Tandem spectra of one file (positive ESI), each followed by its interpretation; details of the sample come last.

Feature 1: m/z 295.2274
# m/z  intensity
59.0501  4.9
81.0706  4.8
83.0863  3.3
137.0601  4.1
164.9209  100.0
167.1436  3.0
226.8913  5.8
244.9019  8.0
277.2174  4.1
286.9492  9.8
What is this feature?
Ion formula probably C18H31O3+. Some main peaks are unassigned, so the spectrum may be mixed. The spectrum may be mixed. RT = 33.8 min CE 27.5.

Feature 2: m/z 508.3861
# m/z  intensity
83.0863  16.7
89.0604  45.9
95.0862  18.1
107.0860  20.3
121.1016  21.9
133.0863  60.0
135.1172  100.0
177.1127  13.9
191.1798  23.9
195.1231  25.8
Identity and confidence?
C26H54NO8+; most likely C26H50O8 as [M+NH4]+. No structure assigned. RT = 33.7 min CE 27.5.
Annotated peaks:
  m/z 195.1231 C8H19O5+
  m/z 191.1798 C14H23+
  m/z 177.1127 C8H17O4+
  m/z 135.1172 C10H15+
  m/z 133.0863 C6H13O3+
  m/z 121.1016 C9H13+
  m/z 107.0860 C8H11+
  m/z 95.0862 C7H11+
  m/z 89.0604 C4H9O2+
  m/z 83.0863 C6H11+

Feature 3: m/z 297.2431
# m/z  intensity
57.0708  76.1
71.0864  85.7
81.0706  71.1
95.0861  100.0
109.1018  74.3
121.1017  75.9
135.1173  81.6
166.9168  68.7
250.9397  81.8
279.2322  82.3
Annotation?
C18H33O3+; most likely C18H32O3 as [M+H]+. No structure assigned. RT = 33.8 min CE 27.5.
Annotated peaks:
  m/z 279.2322 C18H31O2+ (loss of H2O)
  m/z 135.1173 C10H15+
  m/z 121.1017 C9H13+
  m/z 109.1018 C8H13+
  m/z 95.0861 C7H11+
  m/z 81.0706 C6H9+
  m/z 71.0864 C5H11+
  m/z 57.0708 C4H9+

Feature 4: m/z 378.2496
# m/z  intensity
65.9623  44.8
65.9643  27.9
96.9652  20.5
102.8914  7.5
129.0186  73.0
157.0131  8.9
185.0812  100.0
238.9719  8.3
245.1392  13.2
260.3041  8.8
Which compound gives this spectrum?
Tentatively Tributyl citrate, CCCCOC(=O)CC(O)(CC(=O)OCCCC)C(=O)OCCCC (C18H32O7, [M+NH4]+). Class: Carboxylic acids and derivatives. RT = 33.7 min CE 27.5.
Annotated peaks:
  m/z 245.1392 C12H21O5+
  m/z 185.0812 C9H13O4+
  m/z 157.0131 C6H5O5+
  m/z 129.0186 C5H5O4+
Chance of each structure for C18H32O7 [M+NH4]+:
  Tributyl citrate, CCCCOC(=O)CC(O)(CC(=O)OCCCC)C(=O)OCCCC: 69%
  tris(2-methylpropyl) 2-hydroxypropane-1,2,3-tricarboxylate, CC(C)COC(=O)CC(O)(CC(=O)OCC(C)C)C(=O)OCC(C)C: 5%
  dibutyl 2-(1-butylperoxyethenyl)-2-hydroxybutanedioate, C=C(OOCCCC)C(O)(CC(=O)OCCCC)C(=O)OCCCC: 3%
  other: 23%

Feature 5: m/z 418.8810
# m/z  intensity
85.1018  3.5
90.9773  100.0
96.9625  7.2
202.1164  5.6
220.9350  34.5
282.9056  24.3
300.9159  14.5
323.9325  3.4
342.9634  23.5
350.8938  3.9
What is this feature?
Reads as inorganic or metal-containing ion. RT = 33.8 min CE 27.5.

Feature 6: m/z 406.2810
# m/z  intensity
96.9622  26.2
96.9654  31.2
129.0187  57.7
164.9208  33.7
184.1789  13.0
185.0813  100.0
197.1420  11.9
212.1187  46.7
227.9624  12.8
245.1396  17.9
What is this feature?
C20H40NO7+; most likely C20H36O7 as [M+NH4]+. No structure assigned. RT = 33.7 min CE 27.5.

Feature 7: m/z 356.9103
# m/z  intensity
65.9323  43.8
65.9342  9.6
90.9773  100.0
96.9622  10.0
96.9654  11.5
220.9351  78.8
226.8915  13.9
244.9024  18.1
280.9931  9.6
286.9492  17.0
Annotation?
Reads as inorganic or metal-containing ion. The spectrum may be mixed. RT = 33.7 min CE 27.5.

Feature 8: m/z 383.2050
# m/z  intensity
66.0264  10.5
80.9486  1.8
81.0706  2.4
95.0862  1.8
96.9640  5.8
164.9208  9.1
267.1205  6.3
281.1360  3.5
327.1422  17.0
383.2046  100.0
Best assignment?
Tentatively Tributyl citrate, CCCCOC(=O)CC(O)(CC(=O)OCCCC)C(=O)OCCCC (C18H32O7, [M+Na]+). Class: Carboxylic acids and derivatives. RT = 33.7 min CE 27.5.
Annotated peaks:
  m/z 383.2046 C18H32NaO7+ (precursor)
  m/z 327.1422 C14H24NaO7+ (loss of C4H8)
  m/z 281.1360 C13H22NaO5+
  m/z 267.1205 C12H20NaO5+
  m/z 95.0862 C7H11+
  m/z 81.0706 C6H9+
Chance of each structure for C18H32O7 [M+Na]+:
  Tributyl citrate, CCCCOC(=O)CC(O)(CC(=O)OCCCC)C(=O)OCCCC: 67%
  other: 33%

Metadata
Source: Homo sapiens
MS platform: Thermo Q Exactive Orbitrap
Preparation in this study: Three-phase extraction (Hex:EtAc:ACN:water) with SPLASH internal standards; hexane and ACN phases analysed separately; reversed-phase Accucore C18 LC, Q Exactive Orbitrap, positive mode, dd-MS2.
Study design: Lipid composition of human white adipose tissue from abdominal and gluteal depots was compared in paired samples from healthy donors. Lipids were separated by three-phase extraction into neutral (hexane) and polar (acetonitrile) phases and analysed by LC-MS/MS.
Clinical group: healthy
Extract: acetonitrile phase (polar lipids)
Material: adipose tissue
Run details: sample source: Gluteal WAT
Data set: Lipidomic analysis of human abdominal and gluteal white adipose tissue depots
